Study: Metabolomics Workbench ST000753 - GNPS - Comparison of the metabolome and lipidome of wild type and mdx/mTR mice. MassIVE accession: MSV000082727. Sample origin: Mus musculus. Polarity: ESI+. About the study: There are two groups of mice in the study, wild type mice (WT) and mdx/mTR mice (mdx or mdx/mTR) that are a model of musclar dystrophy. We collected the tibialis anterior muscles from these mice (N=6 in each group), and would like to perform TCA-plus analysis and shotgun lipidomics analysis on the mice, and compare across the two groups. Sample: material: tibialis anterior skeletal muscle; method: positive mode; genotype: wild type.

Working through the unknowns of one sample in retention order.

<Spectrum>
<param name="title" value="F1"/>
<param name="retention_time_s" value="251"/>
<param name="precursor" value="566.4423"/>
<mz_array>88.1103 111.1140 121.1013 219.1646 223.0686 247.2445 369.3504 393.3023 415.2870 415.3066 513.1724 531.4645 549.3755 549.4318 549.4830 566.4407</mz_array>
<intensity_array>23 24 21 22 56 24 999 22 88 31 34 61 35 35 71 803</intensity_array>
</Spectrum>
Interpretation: Tentatively cholesteryl galactoside, CC(C)CCCC(C)C1CCC2C3CC=C4CC(OC5OC(CO)C(O)C(O)C5O)CCC4(C)C3CCC12C or a related isomer (C33H56O6, [M+NH4]+). This scan alone may not settle the call. (p = 0.60).
Peaks: 566.4407: C33H60NO6+ (precursor); 369.3504: C27H45+
Ranked candidates for C33H56O6 [M+NH4]+: cholesteryl galactoside, CC(C)CCCC(C)C1CCC2C3CC=C4CC(OC5OC(CO)C(O)C(O)C5O)CCC4(C)C3CCC12C, p=60%; something else, p=40%

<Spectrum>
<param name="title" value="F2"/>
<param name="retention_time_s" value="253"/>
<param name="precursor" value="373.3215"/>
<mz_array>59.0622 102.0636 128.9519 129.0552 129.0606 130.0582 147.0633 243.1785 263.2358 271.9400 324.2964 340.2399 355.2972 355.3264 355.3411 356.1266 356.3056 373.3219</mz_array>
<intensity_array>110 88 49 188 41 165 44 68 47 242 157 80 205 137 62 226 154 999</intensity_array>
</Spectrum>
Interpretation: Ion formula probably C22H43O4+. The selected precursor is its M+2 isotope peak.

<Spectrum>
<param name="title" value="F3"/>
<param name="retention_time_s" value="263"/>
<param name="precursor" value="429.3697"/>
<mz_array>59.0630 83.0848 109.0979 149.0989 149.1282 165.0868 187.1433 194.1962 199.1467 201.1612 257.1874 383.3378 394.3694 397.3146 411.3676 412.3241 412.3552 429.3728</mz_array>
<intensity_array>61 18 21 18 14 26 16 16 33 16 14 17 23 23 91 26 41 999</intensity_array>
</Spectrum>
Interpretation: Small ions: 149.1282 C6H17N2O2+, 83.0848 C6H11+.

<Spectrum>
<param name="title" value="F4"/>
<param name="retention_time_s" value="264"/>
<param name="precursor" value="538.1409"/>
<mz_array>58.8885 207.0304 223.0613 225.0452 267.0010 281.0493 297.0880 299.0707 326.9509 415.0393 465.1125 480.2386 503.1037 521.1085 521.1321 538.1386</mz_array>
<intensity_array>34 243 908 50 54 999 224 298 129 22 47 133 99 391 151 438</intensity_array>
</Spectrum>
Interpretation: Likely siloxane background ion. (p = 0.95)

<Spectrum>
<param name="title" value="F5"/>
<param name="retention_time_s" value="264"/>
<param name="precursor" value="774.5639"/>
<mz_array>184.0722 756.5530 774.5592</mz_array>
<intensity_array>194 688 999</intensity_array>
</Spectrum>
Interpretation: Tentatively the lipid PS O-36:2 (C42H80NO9P, [M+H]+). (p = 0.64).
Peaks: 774.5592: C42H81NO9P+ (precursor); 756.5530: C42H79NO8P+; 184.0722: C5H15NO4P+

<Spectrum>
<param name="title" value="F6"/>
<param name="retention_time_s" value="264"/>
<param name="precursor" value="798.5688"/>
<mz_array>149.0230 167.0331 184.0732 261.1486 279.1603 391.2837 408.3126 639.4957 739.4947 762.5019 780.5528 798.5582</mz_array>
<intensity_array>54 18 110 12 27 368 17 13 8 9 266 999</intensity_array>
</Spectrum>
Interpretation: Tentatively the lipid PC 36:4;O (C44H80NO9P, [M+H]+). This scan alone may not settle the call. (p = 0.51).
Peaks: 798.5582: C44H81NO9P+ (precursor); 780.5528: C44H79NO8P+; 408.3126: C24H42NO4+; 391.2837: C24H39O4+; 279.1603: C16H23O4+; 184.0732: C5H15NO4P+; 167.0331: C8H7O4+; 149.0230: C8H5O3+

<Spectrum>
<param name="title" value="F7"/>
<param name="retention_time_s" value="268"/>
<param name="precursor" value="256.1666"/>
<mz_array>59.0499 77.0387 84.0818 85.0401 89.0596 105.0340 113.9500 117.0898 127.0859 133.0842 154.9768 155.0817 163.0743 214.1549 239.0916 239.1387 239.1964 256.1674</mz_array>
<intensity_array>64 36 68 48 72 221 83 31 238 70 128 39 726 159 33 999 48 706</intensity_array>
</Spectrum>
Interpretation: Tentative formulas, best first: C12H22N3O3+ 0.67. Top candidate: [M+H]+ of C12H21N3O3. Assuming C12H22N3O3+: peaks explained: 239.1387 C12H19N2O3+, 214.1549 C10H20N3O2+, 163.0743 C10H11O2+, 127.0859 C6H11N2O+, 105.0340 C7H5O+, 85.0401 C3H5N2O+, 59.0499 C3H7O+. Neutral losses: C2H2O to 214.1549.

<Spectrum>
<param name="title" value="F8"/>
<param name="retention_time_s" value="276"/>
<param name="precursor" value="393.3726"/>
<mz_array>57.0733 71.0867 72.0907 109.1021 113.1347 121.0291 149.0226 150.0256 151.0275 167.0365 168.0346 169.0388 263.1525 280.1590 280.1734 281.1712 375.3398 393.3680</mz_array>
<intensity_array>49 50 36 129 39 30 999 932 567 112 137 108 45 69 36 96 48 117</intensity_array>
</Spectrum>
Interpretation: Ion formula probably C26H49O2+. Another ion of the same compound would help confirm this. Some main peaks are unassigned, so the spectrum may be mixed.

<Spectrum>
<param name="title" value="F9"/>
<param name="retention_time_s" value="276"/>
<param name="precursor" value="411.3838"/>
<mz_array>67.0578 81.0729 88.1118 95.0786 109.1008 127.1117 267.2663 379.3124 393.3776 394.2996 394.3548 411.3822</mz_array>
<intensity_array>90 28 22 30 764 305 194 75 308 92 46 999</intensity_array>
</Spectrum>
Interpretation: The ion is C26H51O3+. This scan alone may not settle the call. (p = 0.95).
Peaks: 411.3822: C26H51O3+ (precursor); 267.2663: C18H35O+; 127.1117: C8H15O+; 109.1008: C8H13+

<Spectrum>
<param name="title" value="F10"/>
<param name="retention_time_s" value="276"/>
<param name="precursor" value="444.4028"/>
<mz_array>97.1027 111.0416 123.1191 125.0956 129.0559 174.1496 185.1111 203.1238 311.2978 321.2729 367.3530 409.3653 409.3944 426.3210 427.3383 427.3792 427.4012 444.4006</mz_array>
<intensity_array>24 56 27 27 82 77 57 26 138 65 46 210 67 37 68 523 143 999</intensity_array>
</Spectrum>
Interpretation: Tentative formulas, best first: C26H54NO4+ 0.81. Assuming C26H54NO4+: assigned ions: 427.3792 C26H51O4+, 409.3653 C26H49O3+, 174.1496 C9H20NO2+, 125.0956 C8H13O+. Neutral losses: H2O + NH3 to 409.3653.

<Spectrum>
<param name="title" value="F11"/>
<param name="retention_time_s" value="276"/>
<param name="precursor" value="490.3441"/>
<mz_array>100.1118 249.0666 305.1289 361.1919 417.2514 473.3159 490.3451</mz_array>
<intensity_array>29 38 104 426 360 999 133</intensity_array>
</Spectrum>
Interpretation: Ion formula probably C29H49NO3P+. (p = 0.64).
Peaks: 490.3451: C29H49NO3P+ (precursor); 473.3159: C29H46O3P+; 361.1919: C21H30O3P+; 305.1289: C17H22O3P+
Ranked candidates for C29H45O3P [M+NH4]+: bis(2,4-ditert-butylphenyl) methyl phosphite, COP(Oc1ccc(C(C)(C)C)cc1C(C)(C)C)Oc1ccc(C(C)(C)C)cc1C(C)(C)C, p=30%; CC(C)(C)c1ccc(OP(C)(=O)Oc2ccc(C(C)(C)C)cc2C(C)(C)C)c(C(C)(C)C)c1, p=11%; something else, p=59%

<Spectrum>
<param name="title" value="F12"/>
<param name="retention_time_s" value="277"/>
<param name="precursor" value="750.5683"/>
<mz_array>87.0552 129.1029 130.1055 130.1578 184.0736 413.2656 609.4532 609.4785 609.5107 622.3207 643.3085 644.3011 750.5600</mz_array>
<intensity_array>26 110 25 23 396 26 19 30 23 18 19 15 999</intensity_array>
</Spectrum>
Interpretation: Small ions: 129.1029 C6H13N2O+, 87.0552 C3H7N2O+.

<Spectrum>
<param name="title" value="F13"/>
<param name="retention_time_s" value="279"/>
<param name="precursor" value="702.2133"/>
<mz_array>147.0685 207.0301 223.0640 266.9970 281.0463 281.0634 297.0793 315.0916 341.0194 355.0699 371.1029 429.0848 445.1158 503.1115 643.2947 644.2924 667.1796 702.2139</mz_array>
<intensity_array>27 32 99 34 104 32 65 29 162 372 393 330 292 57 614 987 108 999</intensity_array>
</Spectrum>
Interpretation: Likely siloxane background ion. (p = 0.95)

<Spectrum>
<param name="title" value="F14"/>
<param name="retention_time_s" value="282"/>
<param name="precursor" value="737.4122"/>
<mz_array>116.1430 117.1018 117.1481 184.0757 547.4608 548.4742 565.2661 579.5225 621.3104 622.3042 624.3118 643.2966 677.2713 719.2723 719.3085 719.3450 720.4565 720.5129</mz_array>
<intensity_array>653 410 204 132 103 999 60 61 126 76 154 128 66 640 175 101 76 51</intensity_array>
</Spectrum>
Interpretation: Small ions: 117.1018 C5H13N2O+, 116.1430 C7H18N+.

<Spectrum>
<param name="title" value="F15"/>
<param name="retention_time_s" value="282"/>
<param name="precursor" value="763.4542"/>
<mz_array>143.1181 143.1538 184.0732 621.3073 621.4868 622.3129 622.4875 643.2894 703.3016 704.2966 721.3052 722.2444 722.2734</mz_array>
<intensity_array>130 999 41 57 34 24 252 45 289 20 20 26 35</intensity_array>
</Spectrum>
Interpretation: Small ions: 143.1538 C8H19N2+, 143.1181 C7H15N2O+.

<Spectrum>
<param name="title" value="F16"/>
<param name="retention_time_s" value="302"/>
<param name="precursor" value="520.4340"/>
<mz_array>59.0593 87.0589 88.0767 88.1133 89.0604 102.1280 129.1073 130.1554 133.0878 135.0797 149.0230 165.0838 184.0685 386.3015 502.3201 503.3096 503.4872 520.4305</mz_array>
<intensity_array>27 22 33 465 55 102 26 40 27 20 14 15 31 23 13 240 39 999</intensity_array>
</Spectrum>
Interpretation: Small ions: 102.1280 C6H16N+, 89.0604 C4H9O2+, 59.0593 C2H7N2+.

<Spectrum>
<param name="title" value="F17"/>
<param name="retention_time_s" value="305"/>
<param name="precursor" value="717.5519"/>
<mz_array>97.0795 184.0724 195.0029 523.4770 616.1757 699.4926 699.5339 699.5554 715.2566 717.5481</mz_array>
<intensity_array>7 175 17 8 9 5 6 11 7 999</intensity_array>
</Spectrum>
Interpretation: Tentatively the lipid SM 34:2;O3 (C39H77N2O7P, [M+H]+). (p = 0.51).
Peaks: 717.5481: C39H78N2O7P+ (precursor); 184.0724: C5H15NO4P+

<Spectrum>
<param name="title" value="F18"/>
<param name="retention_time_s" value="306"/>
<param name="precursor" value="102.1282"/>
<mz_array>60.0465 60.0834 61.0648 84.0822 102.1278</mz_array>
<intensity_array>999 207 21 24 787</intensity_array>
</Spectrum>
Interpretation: Ion formula probably C6H16N+.

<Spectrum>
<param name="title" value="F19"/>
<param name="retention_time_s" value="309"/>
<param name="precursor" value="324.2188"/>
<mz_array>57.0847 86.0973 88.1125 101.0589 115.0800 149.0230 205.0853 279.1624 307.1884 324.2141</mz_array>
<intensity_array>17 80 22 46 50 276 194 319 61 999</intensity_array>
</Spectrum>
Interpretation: Small ions: 88.1125 C5H14N+, 86.0973 C5H12N+. Possible markers: 86.0973 (leucine or isoleucine immonium).

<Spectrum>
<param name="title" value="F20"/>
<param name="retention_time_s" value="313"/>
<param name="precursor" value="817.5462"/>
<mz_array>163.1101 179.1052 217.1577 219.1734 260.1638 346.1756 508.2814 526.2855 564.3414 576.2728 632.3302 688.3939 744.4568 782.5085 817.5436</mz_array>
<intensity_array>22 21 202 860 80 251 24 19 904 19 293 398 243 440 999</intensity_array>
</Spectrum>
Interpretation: C48H73N4O7+; most likely C48H69N3O7 as [M+NH4]+. No structure assigned. Class: Benzene and substituted derivatives. (p = 0.74).
Peaks: 817.5436: C48H73N4O7+ (precursor); 782.5085: C48H68N3O6+; 744.4568: C44H62N3O7+; 688.3939: C40H54N3O7+; 632.3302: C36H46N3O7+; 564.3414: C33H46N3O5+; 346.1756: C18H24N3O4+; 260.1638: C16H22NO2+; 219.1734: C15H23O+; 217.1577: C15H21O+
Ranked candidates for C48H69N3O7 [M+NH4]+: CC(C)(C)c1cc(Cn2c(=O)n(Cc3cc(C(C)(C)C)c(O)c(C(C)(C)C)c3)c(=O)n(C(O)c3cc(C(C)(C)C)c(O)c(C(C)(C)C)c3)c2=O)cc(C(C)(C)C)c1O (in silico), p=12%; CC(C)(C)c1cc(Cn2c(=O)n(Cc3cc(C(C)(C)C)c(O)c(C(C)(C)C)c3)c(=O)n(Cc3cc(C(C)(C)C)c(O)c(C(C)(C)CO)c3)c2=O)cc(C(C)(C)C)c1O (in silico), p=4%; something else, p=84%

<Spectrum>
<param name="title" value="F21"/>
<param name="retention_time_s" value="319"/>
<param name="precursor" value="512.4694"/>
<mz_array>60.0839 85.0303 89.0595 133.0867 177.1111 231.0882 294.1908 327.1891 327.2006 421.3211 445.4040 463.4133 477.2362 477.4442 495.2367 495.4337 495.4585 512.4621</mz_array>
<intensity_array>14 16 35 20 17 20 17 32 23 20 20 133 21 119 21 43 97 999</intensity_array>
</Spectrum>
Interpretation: Small ions: 89.0595 C4H9O2+. Possible markers: 89.0595 (polyethylene glycol unit).

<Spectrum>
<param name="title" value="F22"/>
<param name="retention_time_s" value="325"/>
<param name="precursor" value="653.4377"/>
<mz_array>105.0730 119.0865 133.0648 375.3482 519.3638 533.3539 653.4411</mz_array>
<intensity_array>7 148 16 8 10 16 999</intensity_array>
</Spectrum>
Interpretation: Ion formula probably C40H61O7+. Another ion of the same compound would help confirm this.

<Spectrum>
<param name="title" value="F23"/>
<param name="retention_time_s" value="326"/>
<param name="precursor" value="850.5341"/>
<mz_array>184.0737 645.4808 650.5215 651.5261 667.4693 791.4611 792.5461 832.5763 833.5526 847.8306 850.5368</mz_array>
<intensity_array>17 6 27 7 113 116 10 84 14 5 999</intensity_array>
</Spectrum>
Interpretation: C48H78NNaO8P+; most likely C48H78NO8P as [M+Na]+. No structure assigned. Class: Glycerophospholipids. (p = 0.86).
Peaks: 850.5368: C48H78NNaO8P+ (precursor); 791.4611: C45H69NaO8P+

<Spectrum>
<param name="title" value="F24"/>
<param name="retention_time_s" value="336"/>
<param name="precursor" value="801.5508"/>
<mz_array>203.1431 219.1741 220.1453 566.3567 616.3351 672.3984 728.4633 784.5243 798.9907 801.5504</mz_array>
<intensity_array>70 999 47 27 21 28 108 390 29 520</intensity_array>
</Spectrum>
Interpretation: [M+NH4]+ of C48H69N3O6; best candidate, uncertain: Irganox 3114, CC(C)(C)c1cc(Cn2c(=O)n(Cc3cc(C(C)(C)C)c(O)c(C(C)(C)C)c3)c(=O)n(Cc3cc(C(C)(C)C)c(O)c(C(C)(C)C)c3)c2=O)cc(C(C)(C)C)c1O. Class: Benzene and substituted derivatives. (p = 0.66).
Peaks: 801.5504: C48H73N4O6+ (precursor); 784.5243: C48H70N3O6+; 728.4633: C44H62N3O6+; 219.1741: C15H23O+; 203.1431: C14H19O+
Ranked candidates for C48H69N3O6 [M+NH4]+: Irganox 3114, CC(C)(C)c1cc(Cn2c(=O)n(Cc3cc(C(C)(C)C)c(O)c(C(C)(C)C)c3)c(=O)n(Cc3cc(C(C)(C)C)c(O)c(C(C)(C)C)c3)c2=O)cc(C(C)(C)C)c1O, p=66%; something else, p=34%

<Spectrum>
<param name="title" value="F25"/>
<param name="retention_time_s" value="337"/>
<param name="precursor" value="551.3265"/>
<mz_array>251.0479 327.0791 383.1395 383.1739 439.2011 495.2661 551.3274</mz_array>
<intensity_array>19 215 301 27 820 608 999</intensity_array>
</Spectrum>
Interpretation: [M+H]+ of C34H47O4P; best candidate, uncertain: bis(2,4-ditert-butylphenyl) phenyl phosphate, CC(C)(C)c1ccc(OP(=O)(Oc2ccccc2)Oc2ccc(C(C)(C)C)cc2C(C)(C)C)c(C(C)(C)C)c1. Class: Organic phosphoric acids and derivatives. (p = 0.55).
Peaks: 551.3274: C34H48O4P+ (precursor); 495.2661: C30H40O4P+; 439.2011: C26H32O4P+; 383.1395: C22H24O4P+; 327.0791: C18H16O4P+
Ranked candidates for C34H47O4P [M+H]+: bis(2,4-ditert-butylphenyl) phenyl phosphate, CC(C)(C)c1ccc(OP(=O)(Oc2ccccc2)Oc2ccc(C(C)(C)C)cc2C(C)(C)C)c(C(C)(C)C)c1, p=55%; something else, p=45%
